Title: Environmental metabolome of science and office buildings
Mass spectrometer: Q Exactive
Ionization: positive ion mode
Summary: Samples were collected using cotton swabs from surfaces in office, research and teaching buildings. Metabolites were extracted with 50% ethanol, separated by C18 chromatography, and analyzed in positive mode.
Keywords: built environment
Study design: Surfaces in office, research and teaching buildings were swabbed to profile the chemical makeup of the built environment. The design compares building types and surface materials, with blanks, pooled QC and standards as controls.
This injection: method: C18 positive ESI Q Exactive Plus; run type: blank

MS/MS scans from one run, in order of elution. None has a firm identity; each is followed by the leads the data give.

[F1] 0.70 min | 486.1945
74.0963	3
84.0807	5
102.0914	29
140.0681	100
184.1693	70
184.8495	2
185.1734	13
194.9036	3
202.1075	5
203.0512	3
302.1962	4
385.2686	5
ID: Tentative formulas, best first: C20H33NNaO11+ (score 0.60, explains 75%). The first would be C20H33NO11 as [M+Na]+. Under C20H33NNaO11+: fragment formulas: 302.1962 C15H28NO5+, 202.1075 C9H16NO4+, 184.1693 C11H22NO+, 140.0681 C5H11NNaO2+, 102.0914 C5H12NO+, 84.0807 C5H10N+.

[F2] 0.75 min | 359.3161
55.0544	6	C4H7+
57.0701	58	C4H9+
67.0542	9	C5H7+
69.0698	7	C5H9+
71.0855	40	C5H11+
74.0964	100
81.0699	25	C6H9+
82.0737	5
83.0855	8	C6H11+
85.1009	23	C6H13+
89.0599	8
95.0855	32	C7H11+
97.1011	8	C7H13+
108.0265	5
109.1009	13	C8H13+
121.1016	5
123.1170	8	C9H15+
151.1474	5	C11H19+
163.0748	6
202.0101	6
223.1717	6
228.9126	5
255.9124	6
267.2676	22	C18H35O+
285.2778	5	C18H37O2+
341.3054	33	C21H41O3+
ID: Likely formula C21H42O4 ([M+H]+, ion C21H43O4+). Confidence 0.94.

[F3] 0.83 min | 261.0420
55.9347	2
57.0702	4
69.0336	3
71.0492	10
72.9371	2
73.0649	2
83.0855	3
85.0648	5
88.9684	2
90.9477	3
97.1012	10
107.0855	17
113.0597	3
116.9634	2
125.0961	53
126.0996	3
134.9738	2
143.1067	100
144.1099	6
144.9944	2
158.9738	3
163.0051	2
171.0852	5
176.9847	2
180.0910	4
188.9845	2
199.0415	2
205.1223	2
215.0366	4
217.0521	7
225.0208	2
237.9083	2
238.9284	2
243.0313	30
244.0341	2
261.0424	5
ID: Mass differences fit H2O to 243.0313. Low-mass fragments fit 125.0961 C8H13O+, 107.0855 C8H11+, 85.0648 C5H9O+, 71.0492 C4H7O+.

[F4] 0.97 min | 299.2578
55.0545	28	C4H7+
57.0702	92	C4H9+
67.0543	30	C5H7+
69.0699	71	C5H9+
71.0491	23	C4H7O+
71.0856	61	C5H11+
81.0699	83	C6H9+
83.0855	86	C6H11+
85.0648	18	C5H9O+
85.1011	26	C6H13+
89.0597	45
93.0699	19	C7H9+
95.0855	100	C7H11+
97.1011	76	C7H13+
107.0855	20	C8H11+
109.1012	69	C8H13+
111.1167	25	C8H15+
119.0853	18	C9H11+
121.1011	24
123.1168	38	C9H15+
133.0857	17
133.1012	18	C10H13+
135.1165	20	C10H15+
137.1324	24	C10H17+
149.1324	22	C11H17+
161.1319	16	C12H17+
231.0306	23
245.2260	27	C18H29+
253.2519	23	C17H33O+
253.8805	34
257.2466	28	C16H33O2+
259.0264	35
263.2379	46
276.9029	46
281.1353	25
299.2591	43	C18H35O3+ precursor
ID: Likely formula C18H34O3 ([M+H]+, ion C18H35O3+). Likely class: Fatty Acyls. Confidence 0.80.
Structure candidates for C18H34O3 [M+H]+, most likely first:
0.30 9-Oxooctadecanoic acid, CCCCCCCCCC(=O)CCCCCCCC(=O)O
0.05 10-Oxooctadecanoic acid, CCCCCCCCC(=O)CCCCCCCCC(=O)O
0.04 FA 18:1+1O, CCCCCCCCC1OC1CCCCCCCC(=O)O
0.61 something else

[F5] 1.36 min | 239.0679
55.0545	11	C4H7+
57.0701	60	C4H9+
59.0494	23	C3H7O+
67.0544	23	C5H7+
69.0700	24	C5H9+
71.0493	8	C4H7O+
71.0856	48	C5H11+
73.0284	9	C3H5O2+
81.0698	41	C6H9+
83.0855	26	C6H11+
85.0649	11	C5H9O+
85.1011	25	C6H13+
89.0596	100	C4H9O2+
93.0698	9	C7H9+
95.0855	62	C7H11+
97.1011	16	C7H13+
99.0442	10	C5H7O2+
105.0335	33	C7H5O+
105.0699	9	C8H9+
107.0854	10	C8H11+
109.0649	8	C7H9O+
109.1011	33	C8H13+
119.0856	10	C9H11+
121.1009	14
123.0804	8	C8H11O+
123.1166	14
133.0859	39	C6H13O3+
133.1013	9
163.0753	38	C10H11O2+
195.1227	17
198.0013	10
216.0121	14
217.0155	10
221.1172	12
221.1530	14
239.0680	16	C10H16KO4+ precursor
ID: Tentative composition C10H16KO4+. This ion alone may not settle the call. Confidence 0.67.

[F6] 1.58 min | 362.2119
57.0701	4
71.0855	7	C5H11+
74.0965	4
81.0701	2
85.0286	2
90.9767	3
95.0851	2
105.0335	10	C7H5O+
123.0442	14	C7H7O2+
133.0651	2
137.0598	6	C8H9O2+
139.0390	3
147.0436	1
161.8386	1
165.0541	5
165.0912	3
167.0702	100
177.0548	2
181.0496	18
183.1005	2
191.0701	2
193.0499	7
193.0864	2
204.0808	3
222.0913	2
232.0755	88	C16H10NO+
233.0789	12
250.0864	65	C16H12NO2+
251.0898	6
318.1096	3
320.9011	3
333.1338	2
338.8053	3
338.8524	7
338.9090	3
355.8445	1
ID: Tentative composition C24H28NO2+. Confidence 0.89.

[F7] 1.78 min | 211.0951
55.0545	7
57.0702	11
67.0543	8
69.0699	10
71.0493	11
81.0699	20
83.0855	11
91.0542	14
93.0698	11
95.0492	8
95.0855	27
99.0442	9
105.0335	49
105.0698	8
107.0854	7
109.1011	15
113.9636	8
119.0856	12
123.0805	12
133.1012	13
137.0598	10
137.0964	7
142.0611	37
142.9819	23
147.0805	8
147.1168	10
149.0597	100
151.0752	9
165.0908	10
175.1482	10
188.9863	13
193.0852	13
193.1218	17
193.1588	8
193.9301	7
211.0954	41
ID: Mass differences fit H2O to 193.0852. Low-mass fragments fit 142.0611 C5H8N3O2+, 137.0964 C9H13O+, 137.0598 C8H9O2+, 133.1012 C10H13+, 123.0805 C8H11O+, 119.0856 C9H11+, 109.1011 C8H13+, 107.0854 C8H11+, 105.0698 C8H9+, 99.0442 C5H7O2+, 95.0855 C7H11+, 95.0492 C6H7O+, 93.0698 C7H9+, 91.0542 C7H7+, 83.0855 C6H11+, 81.0699 C6H9+, 71.0493 C4H7O+, 69.0699 C5H9+, 67.0543 C5H7+, 57.0702 C4H9+, 55.0545 C4H7+.

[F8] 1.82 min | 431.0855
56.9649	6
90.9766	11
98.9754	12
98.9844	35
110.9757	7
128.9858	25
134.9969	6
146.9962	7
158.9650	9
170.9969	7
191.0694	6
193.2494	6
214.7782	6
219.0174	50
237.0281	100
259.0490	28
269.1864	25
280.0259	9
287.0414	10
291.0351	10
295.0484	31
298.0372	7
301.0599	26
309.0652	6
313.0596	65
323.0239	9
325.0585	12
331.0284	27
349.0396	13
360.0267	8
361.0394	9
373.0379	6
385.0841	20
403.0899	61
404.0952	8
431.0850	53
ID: Likely metal adduct ion. Confidence 0.73.

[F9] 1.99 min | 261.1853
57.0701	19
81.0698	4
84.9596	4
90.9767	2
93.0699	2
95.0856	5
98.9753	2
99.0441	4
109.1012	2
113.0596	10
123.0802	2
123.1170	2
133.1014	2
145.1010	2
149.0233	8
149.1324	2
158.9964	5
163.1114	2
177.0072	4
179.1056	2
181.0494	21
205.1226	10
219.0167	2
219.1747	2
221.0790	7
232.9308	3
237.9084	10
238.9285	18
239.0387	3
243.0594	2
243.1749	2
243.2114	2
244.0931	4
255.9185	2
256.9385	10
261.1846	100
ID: Tentative composition C17H25O2+. This scan alone may not settle the call.

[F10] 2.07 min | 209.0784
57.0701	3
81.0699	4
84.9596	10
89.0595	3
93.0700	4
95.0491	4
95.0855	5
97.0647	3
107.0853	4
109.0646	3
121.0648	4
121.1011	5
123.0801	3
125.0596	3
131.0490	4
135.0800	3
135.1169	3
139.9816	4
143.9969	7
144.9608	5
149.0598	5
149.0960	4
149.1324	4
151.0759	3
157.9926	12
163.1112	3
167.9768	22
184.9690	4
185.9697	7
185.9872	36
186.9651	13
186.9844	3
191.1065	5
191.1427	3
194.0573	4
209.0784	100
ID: Ion formula C9H14NaO4+; adduct and structure open. This ion alone may not settle the call.

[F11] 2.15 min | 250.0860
57.0690	3
59.0483	5
69.0685	2
81.0687	5
85.0634	2
95.0843	4
105.0321	21
105.0685	3
107.0842	2
109.0640	2
109.0999	2
116.1071	3
123.1153	3
133.0996	3
175.0380	2
191.1788	2
193.1219	3
197.1172	4
198.9261	2
200.1463	4
202.1069	2
203.0728	2
203.9381	3
204.0804	17	C15H10N+
205.0832	2
208.9426	2
209.0787	5
215.1274	2
222.0918	4	C15H12NO+
224.9266	7
226.9224	17
226.9532	5
231.0609	2
232.0755	100	C16H10NO+
233.0788	10
250.0863	29	C16H12NO2+ precursor
ID: Tentative composition C16H12NO2+. The call may need more than this one scan. Confidence 0.78.

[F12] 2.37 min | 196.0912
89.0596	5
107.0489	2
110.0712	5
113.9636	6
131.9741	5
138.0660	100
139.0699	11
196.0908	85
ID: Low-mass fragments fit 110.0712 C5H8N3+.

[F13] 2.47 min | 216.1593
55.0545	17	C4H7+
57.0702	25	C4H9+
67.0544	22	C5H7+
69.0700	32	C5H9+
71.0491	17	C4H7O+
81.0699	40	C6H9+
83.0854	23	C6H11+
85.0647	17	C5H9O+
86.0599	24
87.0440	18	C4H7O2+
93.0698	16	C7H9+
95.0856	61	C7H11+
97.0647	15	C6H9O+
105.0697	18	C8H9+
107.0856	14	C8H11+
109.1013	30	C8H13+
111.0804	25	C7H11O+
113.0959	16	C7H13O+
119.0854	16	C9H11+
121.1012	17
127.1115	16	C8H15O+
133.1014	16	C10H13+
139.0756	16	C8H11O2+
151.9376	60
155.0700	22
157.0262	19
173.0800	18
174.9540	14
174.9764	18
181.0854	30
181.1222	15	C11H17O2+
192.9485	100
193.9473	82
198.0010	71
198.1488	82	C11H20NO2+
216.1591	29	C11H22NO3+ precursor
ID: Ion formula C11H22NO3+; adduct and structure open. Confidence 0.91.

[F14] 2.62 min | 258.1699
57.0338	15	C3H5O+
57.0701	16	C4H9+
81.0699	29	C6H9+
85.0648	28	C5H9O+
93.0698	22	C7H9+
95.0491	17	C6H7O+
95.0856	33	C7H11+
97.0647	44	C6H9O+
99.0442	27	C5H7O2+
101.0597	23	C5H9O2+
107.0856	24	C8H11+
109.0646	16	C7H9O+
109.1010	18	C8H13+
111.0804	21	C7H11O+
123.0803	17	C8H11O+
123.1167	26	C9H15+
133.0647	62	C9H9O+
134.0680	19
137.0598	82	C8H9O2+
138.0627	18
139.0752	24	C8H11O2+
140.0681	66
153.0912	22	C9H13O2+
163.1116	22	C11H15O+
165.0909	42	C10H13O2+
177.0908	17	C11H13O2+
177.1277	33	C12H17O+
194.9436	16
195.1012	28	C11H15O3+
202.1071	17	C9H16NO4+
205.1224	46	C13H17O2+
207.1534	29
217.9588	32
223.1327	48	C13H19O3+
234.9303	16
234.9514	100
ID: Tentative composition C13H24NO4+. Confidence 0.80.

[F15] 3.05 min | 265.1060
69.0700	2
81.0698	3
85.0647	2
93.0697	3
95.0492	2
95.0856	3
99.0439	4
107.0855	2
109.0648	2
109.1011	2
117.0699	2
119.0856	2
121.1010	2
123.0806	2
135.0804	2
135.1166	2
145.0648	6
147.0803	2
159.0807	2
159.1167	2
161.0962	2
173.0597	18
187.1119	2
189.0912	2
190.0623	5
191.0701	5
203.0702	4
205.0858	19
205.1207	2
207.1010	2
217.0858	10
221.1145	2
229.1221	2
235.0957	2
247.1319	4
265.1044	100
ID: Mass differences fit CH2O to 235.0957, C2H4O2 to 205.0858. Low-mass fragments fit 159.1167 C12H15+, 135.1166 C10H15+, 135.0804 C9H11O+, 123.0806 C8H11O+, 119.0856 C9H11+, 117.0699 C9H9+, 109.1011 C8H13+, 109.0648 C7H9O+, 107.0855 C8H11+, 99.0439 C5H7O2+, 95.0856 C7H11+, 95.0492 C6H7O+, 93.0697 C7H9+, 85.0647 C5H9O+, 81.0698 C6H9+, 69.0700 C5H9+. Tentative formulas, best first: C14H17O5+ (score 0.37, explains 91%).

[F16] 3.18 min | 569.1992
140.0681	1
177.0528	1
181.0491	1
187.0753	1
189.0520	2
191.0318	1
205.0470	97	C9H10NaO4+
206.0505	4
219.0639	1
219.1013	4	C13H15O3+
233.1165	3
249.1119	65	C14H17O4+
251.1277	3
267.1229	3
371.1094	1
373.1253	2
569.1988	100	C28H34NaO11+ precursor
ID: Tentative composition C28H34NaO11+. Confidence 0.53.
